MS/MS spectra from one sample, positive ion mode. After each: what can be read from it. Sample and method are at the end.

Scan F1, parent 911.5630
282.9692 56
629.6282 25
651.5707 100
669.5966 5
Likely the lipid PI 38:3 (C47H85O13P, [M+Na]+). A better scan would help confirm this. Confidence 0.79. Eluted at 3089 s.

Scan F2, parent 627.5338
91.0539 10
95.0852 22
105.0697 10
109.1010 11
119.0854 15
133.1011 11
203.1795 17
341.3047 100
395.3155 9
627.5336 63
Best ion formula, uncertain: C41H71O4+. Eluted at 3100 s.
Assigned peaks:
627.5336 C41H71O4+ (precursor)
395.3155 C24H43O4+
341.3047 C21H41O3+
203.1795 C15H23+
133.1011 C10H13+
119.0854 C9H11+
109.1010 C8H13+
105.0697 C8H9+
95.0852 C7H11+
91.0539 C7H7+

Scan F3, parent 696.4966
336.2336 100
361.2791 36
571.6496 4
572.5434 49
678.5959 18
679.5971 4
Ion formula C39H71NO7P+; adduct and structure open. A better scan would help confirm this. Eluted at 3107 s.

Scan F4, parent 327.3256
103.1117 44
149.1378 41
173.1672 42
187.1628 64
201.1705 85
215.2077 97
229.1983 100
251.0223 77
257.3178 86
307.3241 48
Ion formula C21H43O2+; adduct and structure open. A better scan would help confirm this. Much of the strong signal is not assigned to this ion. Eluted at 3127 s.

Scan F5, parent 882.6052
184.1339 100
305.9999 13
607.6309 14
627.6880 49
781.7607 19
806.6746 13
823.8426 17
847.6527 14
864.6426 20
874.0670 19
Best ion formula, uncertain: C45H89NO13P+. This ion alone may not settle the call. Eluted at 3132 s.

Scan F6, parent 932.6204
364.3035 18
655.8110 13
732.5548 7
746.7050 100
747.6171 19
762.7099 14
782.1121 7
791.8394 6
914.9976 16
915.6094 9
Best ion formula, uncertain: C49H91NO13P+. A better scan would help confirm this. Much of the strong signal is not assigned to this ion. Eluted at 3134 s.

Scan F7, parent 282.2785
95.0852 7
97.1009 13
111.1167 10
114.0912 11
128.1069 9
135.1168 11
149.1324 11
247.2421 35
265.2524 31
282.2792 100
A weak lead: FA 18:1 amide, C18H35NO, [M+H]+. Confidence 0.61. Eluted at 3136 s.
Assigned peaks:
282.2792 C18H36NO+ (precursor)
265.2524 C18H33O+
247.2421 C18H31+
149.1324 C11H17+
135.1168 C10H15+
128.1069 C7H14NO+
114.0912 C6H12NO+
111.1167 C8H15+
97.1009 C7H13+
95.0852 C7H11+

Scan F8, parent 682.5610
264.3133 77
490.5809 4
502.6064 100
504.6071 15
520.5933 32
Ion formula C40H76NO7+; adduct and structure open. A better scan would help confirm this. Much of the strong signal is not assigned to this ion. Eluted at 3137 s.

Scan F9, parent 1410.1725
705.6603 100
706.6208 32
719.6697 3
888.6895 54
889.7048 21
Best ion formula, uncertain: C78H163N4O12P2+. This ion alone may not settle the call. Much of the strong signal is not assigned to this ion. Eluted at 3138 s.

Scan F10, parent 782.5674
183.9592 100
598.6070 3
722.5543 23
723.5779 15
Best ion formula, uncertain: C44H81NO8P+. Much of the strong signal is not assigned to this ion. Eluted at 3141 s.

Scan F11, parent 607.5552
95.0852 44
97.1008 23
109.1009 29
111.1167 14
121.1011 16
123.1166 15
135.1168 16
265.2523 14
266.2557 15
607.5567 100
Best ion formula, uncertain: C39H73O4+. Eluted at 3144 s.

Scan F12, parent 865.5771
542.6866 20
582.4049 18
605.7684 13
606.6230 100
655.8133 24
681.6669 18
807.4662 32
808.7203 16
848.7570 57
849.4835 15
Best ion formula, uncertain: C45H86O13P+. This ion alone may not settle the call. Much of the strong signal is not assigned to this ion. Eluted at 3146 s.

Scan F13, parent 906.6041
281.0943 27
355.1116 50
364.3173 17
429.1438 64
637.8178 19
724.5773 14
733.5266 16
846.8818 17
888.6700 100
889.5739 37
Best ion formula, uncertain: C47H89NO13P+. A better scan would help confirm this. Eluted at 3150 s.

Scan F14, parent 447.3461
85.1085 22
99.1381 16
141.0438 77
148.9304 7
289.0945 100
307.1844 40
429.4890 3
Best ion formula, uncertain: C28H47O4+. A better scan would help confirm this. Much of the strong signal is not assigned to this ion. Eluted at 3156 s.

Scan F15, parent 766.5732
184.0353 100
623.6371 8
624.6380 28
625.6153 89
Best ion formula, uncertain: C44H81NO7P+. Eluted at 3169 s.

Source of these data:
Sample origin: Homo sapiens
MS platform: LTQ Orbitrap Velos
Preparation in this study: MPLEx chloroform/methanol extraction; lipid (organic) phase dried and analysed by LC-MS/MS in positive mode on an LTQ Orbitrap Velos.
Sample: time: 12 hours; method: lipidomics, positive mode; material: Calu-3 2B4 cells; treatment: MERS-CoV delta16 mutant infection
Title: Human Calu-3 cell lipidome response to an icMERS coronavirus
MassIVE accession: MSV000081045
